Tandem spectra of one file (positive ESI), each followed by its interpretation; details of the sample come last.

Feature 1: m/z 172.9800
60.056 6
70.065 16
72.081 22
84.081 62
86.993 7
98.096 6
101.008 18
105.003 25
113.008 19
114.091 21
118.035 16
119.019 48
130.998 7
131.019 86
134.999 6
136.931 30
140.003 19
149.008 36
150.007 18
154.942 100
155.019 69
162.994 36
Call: No formula scored well. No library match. Observed at 14 s.

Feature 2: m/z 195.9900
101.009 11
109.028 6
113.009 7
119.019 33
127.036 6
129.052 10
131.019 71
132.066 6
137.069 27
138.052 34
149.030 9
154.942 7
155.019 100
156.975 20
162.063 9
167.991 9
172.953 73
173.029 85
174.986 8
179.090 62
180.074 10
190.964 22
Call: No formula scored well. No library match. Observed at 14 s.

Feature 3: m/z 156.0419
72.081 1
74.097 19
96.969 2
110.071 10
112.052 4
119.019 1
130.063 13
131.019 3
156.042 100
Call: Reads as inorganic or metal-containing ion. A better scan would help confirm this. Estimated probability 0.78. Observed at 14 s.

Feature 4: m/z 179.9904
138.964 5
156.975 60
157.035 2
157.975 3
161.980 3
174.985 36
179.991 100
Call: Reads as inorganic or metal-containing ion. Estimated probability 0.80. Observed at 14 s.

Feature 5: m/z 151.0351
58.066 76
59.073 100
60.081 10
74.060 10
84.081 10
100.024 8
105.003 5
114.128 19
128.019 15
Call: Likely magnesium adduct ion: MgC5H7N2O2+. A better scan would help confirm this. Estimated probability 0.77. Observed at 15 s.

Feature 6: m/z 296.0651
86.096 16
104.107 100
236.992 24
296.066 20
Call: Likely Glycero-3-phosphocholine, C[N+](C)(C)CCOP(=O)([O-])OCC(O)CO (C8H20NO6P, [M+K]+). Class: Glycerophospholipids. Estimated probability 0.87. Observed at 16 s.
Peak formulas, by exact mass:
296.066 C8H20KNO6P+ (precursor)
236.992 C5H11KO6P+ (piece *CCOP(=O)([O-])OCC(O)CO)
104.107 C5H14NO+ choline
86.096 C5H12N+
Candidates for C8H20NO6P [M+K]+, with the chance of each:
87% Glycero-3-phosphocholine, C[N+](C)(C)CCOP(=O)([O-])OCC(O)CO
13% not listed

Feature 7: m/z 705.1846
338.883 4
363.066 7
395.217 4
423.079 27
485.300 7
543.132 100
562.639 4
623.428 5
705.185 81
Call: Best ion formula, uncertain: C27H38NaO20+. Estimated probability 0.83. Observed at 17 s.
Peak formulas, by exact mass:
705.185 C27H38NaO20+ (precursor)
543.132 C21H28NaO15+

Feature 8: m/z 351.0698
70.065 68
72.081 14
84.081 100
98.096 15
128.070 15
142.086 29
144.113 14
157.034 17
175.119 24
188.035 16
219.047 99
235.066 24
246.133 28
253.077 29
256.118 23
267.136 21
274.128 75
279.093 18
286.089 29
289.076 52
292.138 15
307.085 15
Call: By mass alone: 144.113 C6H14N3O+, 142.086 C7H12NO2+, 128.070 C6H10NO2+, 98.096 C6H12N+, 84.081 C5H10N+, 72.081 C4H10N+, 70.065 C4H8N+. No formula scored well. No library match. Observed at 18 s.

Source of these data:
Source given for the study: C57BL/6N
Acquired on: Q Exactive
Preparation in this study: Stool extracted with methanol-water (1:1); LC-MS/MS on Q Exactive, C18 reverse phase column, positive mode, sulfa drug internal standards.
Latitude and longitude as deposited: 42.06 N, 87.67 W
Method: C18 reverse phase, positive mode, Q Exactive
Extract: methanol-water (1:1)
Time: post stress
Material: control food
Data set: ONR Primary - Stool
